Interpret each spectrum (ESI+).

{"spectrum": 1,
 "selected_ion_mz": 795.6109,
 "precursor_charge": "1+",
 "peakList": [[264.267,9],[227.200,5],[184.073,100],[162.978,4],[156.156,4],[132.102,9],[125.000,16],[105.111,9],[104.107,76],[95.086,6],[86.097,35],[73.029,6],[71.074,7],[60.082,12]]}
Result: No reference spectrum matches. No formula scored well. By mass alone: 104.107 C5H14NO+, 95.086 C7H11+, 86.097 C5H12N+, 73.029 C3H5O2+. Often a marker: 104.107 (choline); isomers are possible. tR 22.3 min.

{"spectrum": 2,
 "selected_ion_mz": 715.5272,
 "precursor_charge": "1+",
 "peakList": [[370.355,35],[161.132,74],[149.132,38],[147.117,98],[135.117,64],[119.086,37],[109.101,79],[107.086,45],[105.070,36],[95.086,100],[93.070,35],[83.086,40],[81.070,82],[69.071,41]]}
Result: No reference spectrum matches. No formula scored well. By mass alone: 119.086 C9H11+, 109.101 C8H13+, 107.086 C8H11+, 105.070 C8H9+, 95.086 C7H11+, 93.070 C7H9+, 83.086 C6H11+, 81.070 C6H9+, 69.071 C5H9+. tR 22.5 min.

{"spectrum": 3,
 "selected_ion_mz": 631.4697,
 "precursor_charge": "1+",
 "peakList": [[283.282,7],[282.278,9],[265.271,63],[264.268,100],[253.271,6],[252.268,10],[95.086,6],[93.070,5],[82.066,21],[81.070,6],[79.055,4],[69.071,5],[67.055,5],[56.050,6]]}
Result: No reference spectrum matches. No formula scored well. By mass alone: 95.086 C7H11+, 82.066 C5H8N+, 81.070 C6H9+, 67.055 C5H7+. tR 23.3 min.

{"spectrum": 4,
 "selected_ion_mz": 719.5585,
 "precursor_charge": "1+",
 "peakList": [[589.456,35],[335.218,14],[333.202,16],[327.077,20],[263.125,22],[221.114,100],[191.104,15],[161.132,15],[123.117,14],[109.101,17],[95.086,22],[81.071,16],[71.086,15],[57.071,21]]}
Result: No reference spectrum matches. No formula scored well. By mass alone: 123.117 C9H15+, 109.101 C8H13+, 95.086 C7H11+, 81.071 C6H9+, 71.086 C5H11+. tR 22.8 min.

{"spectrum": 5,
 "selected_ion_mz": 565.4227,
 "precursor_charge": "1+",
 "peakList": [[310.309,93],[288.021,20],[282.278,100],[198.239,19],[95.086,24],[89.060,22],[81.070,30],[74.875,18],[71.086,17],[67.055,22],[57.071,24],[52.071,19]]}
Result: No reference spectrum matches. No formula scored well. By mass alone: 95.086 C7H11+, 89.060 C4H9O2+, 81.070 C6H9+, 71.086 C5H11+. Often a marker: 89.060 (polyethylene glycol unit); isomers are possible. tR 21.9 min.

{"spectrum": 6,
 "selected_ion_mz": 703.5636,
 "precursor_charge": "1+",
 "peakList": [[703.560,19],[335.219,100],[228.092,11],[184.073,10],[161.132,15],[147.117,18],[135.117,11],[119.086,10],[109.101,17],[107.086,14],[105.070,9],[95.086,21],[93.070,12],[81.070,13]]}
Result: Tentative composition C45H76NaO4+. Class: Steroids and steroid derivatives. tR 23.1 min.
Fragment ions: 703.560 precursor; 184.073 C9H12O4+•; 161.132 C12H17+; 147.117 C11H15+; 135.117 C10H15+; 119.086 C9H11+; 109.101 C8H13+; 107.086 C8H11+; 105.070 C8H9+; 95.086 C7H11+; 93.070 C7H9+; 81.070 C6H9+

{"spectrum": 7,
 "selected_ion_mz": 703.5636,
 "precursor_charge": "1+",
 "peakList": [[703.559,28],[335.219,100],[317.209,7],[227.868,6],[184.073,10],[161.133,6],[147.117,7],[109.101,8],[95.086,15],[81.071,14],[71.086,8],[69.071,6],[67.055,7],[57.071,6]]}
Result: Tentative composition C45H76NaO4+. tR 22.1 min.

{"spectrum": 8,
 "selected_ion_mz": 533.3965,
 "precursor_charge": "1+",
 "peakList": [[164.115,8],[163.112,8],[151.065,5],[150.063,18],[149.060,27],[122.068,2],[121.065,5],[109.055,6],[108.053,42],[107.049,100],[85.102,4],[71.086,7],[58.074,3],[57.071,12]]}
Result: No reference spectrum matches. No formula scored well. By mass alone: 107.049 C7H7O+, 71.086 C5H11+. tR 21.7 min.

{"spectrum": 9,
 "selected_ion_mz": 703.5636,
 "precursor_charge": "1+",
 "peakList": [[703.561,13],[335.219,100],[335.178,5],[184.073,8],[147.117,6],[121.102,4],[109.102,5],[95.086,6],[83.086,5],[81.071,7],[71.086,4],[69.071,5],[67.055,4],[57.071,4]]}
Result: Tentative composition C45H76NaO4+. tR 22.4 min.

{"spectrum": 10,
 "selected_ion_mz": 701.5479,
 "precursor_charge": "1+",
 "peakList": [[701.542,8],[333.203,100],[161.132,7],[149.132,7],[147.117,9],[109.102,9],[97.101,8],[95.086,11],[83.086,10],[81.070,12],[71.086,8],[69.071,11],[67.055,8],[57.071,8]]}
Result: Tentative composition C45H74NaO4+. tR 22.9 min.

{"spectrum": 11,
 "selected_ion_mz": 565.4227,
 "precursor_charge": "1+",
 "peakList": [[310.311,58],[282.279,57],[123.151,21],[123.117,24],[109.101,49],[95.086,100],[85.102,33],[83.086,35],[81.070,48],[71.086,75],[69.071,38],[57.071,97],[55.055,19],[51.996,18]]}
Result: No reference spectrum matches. No formula scored well. By mass alone: 109.101 C8H13+, 95.086 C7H11+, 85.102 C6H13+, 83.086 C6H11+, 81.070 C6H9+, 71.086 C5H11+, 69.071 C5H9+. tR 22.3 min.

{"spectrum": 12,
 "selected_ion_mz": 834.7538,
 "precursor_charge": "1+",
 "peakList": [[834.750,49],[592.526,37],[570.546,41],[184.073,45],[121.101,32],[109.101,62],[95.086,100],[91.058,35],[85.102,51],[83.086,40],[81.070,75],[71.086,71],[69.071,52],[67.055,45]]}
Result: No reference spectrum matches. No formula scored well. By mass alone: 109.101 C8H13+, 95.086 C7H11+, 85.102 C6H13+, 83.086 C6H11+, 81.070 C6H9+, 71.086 C5H11+. tR 23.2 min.

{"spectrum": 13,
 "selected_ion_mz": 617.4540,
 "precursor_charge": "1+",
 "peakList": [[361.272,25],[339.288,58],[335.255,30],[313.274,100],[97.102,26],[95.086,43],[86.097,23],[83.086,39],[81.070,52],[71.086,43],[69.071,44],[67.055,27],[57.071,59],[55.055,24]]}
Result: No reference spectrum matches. No formula scored well. By mass alone: 97.102 C7H13+, 95.086 C7H11+, 86.097 C5H12N+, 83.086 C6H11+, 81.070 C6H9+, 71.086 C5H11+, 55.055 C4H7+. Often a marker: 86.097 (leucine or isoleucine immonium); isomers are possible. tR 22.0 min.

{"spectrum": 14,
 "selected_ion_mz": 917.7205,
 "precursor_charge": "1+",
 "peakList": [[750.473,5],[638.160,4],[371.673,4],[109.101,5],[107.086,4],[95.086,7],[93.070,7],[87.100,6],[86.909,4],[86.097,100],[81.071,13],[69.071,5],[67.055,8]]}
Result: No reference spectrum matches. No formula scored well. By mass alone: 95.086 C7H11+, 93.070 C7H9+, 86.097 C5H12N+, 81.071 C6H9+, 67.055 C5H7+. Often a marker: 86.097 (leucine or isoleucine immonium); isomers are possible. tR 23.2 min.

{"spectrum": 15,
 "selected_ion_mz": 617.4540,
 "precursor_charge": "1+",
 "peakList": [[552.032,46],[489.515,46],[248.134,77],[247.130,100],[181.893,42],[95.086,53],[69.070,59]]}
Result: Tentative composition C34H66O7P+. Some main peaks are unassigned, so the spectrum may be mixed. tR 23.8 min.

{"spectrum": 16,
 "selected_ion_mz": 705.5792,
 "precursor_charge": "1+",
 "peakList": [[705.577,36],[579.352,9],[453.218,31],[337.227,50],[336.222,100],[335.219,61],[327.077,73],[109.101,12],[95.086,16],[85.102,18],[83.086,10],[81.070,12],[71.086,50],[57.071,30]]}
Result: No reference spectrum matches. No formula scored well. By mass alone: 109.101 C8H13+, 95.086 C7H11+, 85.102 C6H13+, 83.086 C6H11+, 81.070 C6H9+, 71.086 C5H11+. tR 23.0 min.

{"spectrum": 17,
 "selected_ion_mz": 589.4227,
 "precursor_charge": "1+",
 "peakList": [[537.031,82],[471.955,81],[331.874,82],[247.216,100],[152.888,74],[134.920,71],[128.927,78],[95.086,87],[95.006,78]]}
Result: Tentative composition C32H62O7P+. This scan alone may not settle the call. tR 22.3 min.

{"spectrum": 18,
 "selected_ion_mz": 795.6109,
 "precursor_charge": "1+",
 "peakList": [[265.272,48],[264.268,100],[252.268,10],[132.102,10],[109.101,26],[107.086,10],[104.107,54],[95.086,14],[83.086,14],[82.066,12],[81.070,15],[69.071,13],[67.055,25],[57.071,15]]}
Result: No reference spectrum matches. No formula scored well. By mass alone: 109.101 C8H13+, 107.086 C8H11+, 104.107 C5H14NO+, 95.086 C7H11+, 83.086 C6H11+, 82.066 C5H8N+, 81.070 C6H9+, 69.071 C5H9+. Often a marker: 104.107 (choline); isomers are possible. tR 23.6 min.

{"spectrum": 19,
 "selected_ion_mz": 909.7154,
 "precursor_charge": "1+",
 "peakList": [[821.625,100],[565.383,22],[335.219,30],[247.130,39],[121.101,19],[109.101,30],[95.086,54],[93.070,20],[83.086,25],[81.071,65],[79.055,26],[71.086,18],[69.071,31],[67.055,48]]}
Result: Tentative composition C55H98NaO8+. tR 23.6 min.
Fragment ions: 121.101 C9H13+; 109.101 C8H13+; 95.086 C7H11+; 93.070 C7H9+; 83.086 C6H11+; 81.071 C6H9+; 79.055 C6H7+; 71.086 C5H11+; 69.071 C5H9+; 67.055 C5H7+

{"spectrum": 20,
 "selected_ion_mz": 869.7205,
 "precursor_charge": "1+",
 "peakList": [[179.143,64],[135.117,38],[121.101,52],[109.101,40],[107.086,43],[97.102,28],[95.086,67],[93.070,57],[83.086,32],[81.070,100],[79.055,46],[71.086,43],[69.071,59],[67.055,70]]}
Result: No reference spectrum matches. No formula scored well. By mass alone: 121.101 C9H13+, 109.101 C8H13+, 107.086 C8H11+, 97.102 C7H13+, 95.086 C7H11+, 93.070 C7H9+, 83.086 C6H11+, 81.070 C6H9+, 79.055 C6H7+, 71.086 C5H11+, 69.071 C5H9+, 67.055 C5H7+. tR 23.7 min.

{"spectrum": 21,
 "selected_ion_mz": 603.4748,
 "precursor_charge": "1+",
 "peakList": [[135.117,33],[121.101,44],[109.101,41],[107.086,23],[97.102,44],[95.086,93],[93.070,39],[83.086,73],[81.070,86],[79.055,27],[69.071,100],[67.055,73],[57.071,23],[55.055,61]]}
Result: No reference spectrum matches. Tentative formulas, best first: C34H68O6P+ (score 0.53, explains 80%). If right, neutral C34H67O6P, [M+H]+. Under C34H68O6P+: peaks explained: 135.117 C10H15+, 121.101 C9H13+, 109.101 C8H13+, 107.086 C8H11+, 97.102 C7H13+, 95.086 C7H11+, 93.070 C7H9+, 83.086 C6H11+, 81.070 C6H9+, 79.055 C6H7+, 69.071 C5H9+, 67.055 C5H7+, 57.071 C4H9+, 55.055 C4H7+. tR 22.0 min.

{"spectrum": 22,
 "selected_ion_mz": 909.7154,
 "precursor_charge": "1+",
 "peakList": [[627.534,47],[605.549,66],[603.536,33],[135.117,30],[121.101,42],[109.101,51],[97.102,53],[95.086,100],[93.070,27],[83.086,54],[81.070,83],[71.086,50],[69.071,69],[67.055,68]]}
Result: Tentative composition C55H98NaO8+. tR 22.3 min.
Fragment ions: 627.534 C39H72NaO4+; 605.549 C37H74NaO4+; 135.117 C10H15+; 121.101 C9H13+; 109.101 C8H13+; 97.102 C7H13+; 95.086 C7H11+; 93.070 C7H9+; 83.086 C6H11+; 81.070 C6H9+; 71.086 C5H11+; 69.071 C5H9+; 67.055 C5H7+

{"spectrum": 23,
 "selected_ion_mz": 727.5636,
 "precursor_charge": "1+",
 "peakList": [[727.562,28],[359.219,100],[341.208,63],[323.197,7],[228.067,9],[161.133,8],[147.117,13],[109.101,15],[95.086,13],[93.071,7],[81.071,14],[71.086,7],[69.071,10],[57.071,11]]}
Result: Tentative composition C47H76NaO4+. tR 21.6 min.

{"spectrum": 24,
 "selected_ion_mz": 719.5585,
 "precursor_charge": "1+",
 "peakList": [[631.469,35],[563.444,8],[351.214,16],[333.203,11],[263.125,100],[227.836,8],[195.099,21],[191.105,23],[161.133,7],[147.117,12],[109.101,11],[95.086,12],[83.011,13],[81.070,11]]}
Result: Tentative composition C45H76NaO5+. tR 22.4 min.

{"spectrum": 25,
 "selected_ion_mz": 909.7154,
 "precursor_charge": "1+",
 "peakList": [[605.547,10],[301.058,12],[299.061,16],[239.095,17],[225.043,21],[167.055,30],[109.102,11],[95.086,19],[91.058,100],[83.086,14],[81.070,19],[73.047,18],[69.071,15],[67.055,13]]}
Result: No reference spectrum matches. No formula scored well. By mass alone: 109.102 C8H13+, 95.086 C7H11+, 83.086 C6H11+, 81.070 C6H9+, 67.055 C5H7+. tR 22.9 min.

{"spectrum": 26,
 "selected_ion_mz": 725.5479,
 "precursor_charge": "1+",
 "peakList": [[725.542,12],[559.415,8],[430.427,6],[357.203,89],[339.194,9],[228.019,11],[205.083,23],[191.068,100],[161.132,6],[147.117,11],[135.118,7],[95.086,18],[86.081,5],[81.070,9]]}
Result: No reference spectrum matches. No formula scored well. By mass alone: 135.118 C10H15+, 95.086 C7H11+, 81.070 C6H9+. tR 22.3 min.

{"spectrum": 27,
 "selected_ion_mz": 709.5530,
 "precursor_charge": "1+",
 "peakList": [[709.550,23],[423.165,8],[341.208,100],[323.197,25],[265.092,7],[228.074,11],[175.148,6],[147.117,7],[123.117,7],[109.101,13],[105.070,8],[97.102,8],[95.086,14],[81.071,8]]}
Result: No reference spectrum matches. No formula scored well. By mass alone: 147.117 C11H15+, 123.117 C9H15+, 109.101 C8H13+, 105.070 C8H9+, 97.102 C7H13+, 95.086 C7H11+, 81.071 C6H9+. tR 23.2 min.

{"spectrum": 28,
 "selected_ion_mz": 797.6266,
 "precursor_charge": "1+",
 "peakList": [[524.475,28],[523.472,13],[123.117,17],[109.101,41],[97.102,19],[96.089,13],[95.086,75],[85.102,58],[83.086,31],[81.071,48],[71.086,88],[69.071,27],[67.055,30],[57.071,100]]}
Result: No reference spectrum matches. No formula scored well. By mass alone: 123.117 C9H15+, 109.101 C8H13+, 97.102 C7H13+, 95.086 C7H11+, 85.102 C6H13+, 83.086 C6H11+, 81.071 C6H9+, 71.086 C5H11+, 69.071 C5H9+. tR 23.4 min.

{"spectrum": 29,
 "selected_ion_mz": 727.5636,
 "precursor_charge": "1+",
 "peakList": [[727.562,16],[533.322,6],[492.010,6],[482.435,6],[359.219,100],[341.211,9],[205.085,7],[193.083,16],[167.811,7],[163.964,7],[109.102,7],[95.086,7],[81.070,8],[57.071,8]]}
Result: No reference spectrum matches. No formula scored well. By mass alone: 109.102 C8H13+, 95.086 C7H11+, 81.070 C6H9+. tR 22.6 min.

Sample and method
Sample origin: Homo sapiens
Acquired on: Q Exactive Plus
Study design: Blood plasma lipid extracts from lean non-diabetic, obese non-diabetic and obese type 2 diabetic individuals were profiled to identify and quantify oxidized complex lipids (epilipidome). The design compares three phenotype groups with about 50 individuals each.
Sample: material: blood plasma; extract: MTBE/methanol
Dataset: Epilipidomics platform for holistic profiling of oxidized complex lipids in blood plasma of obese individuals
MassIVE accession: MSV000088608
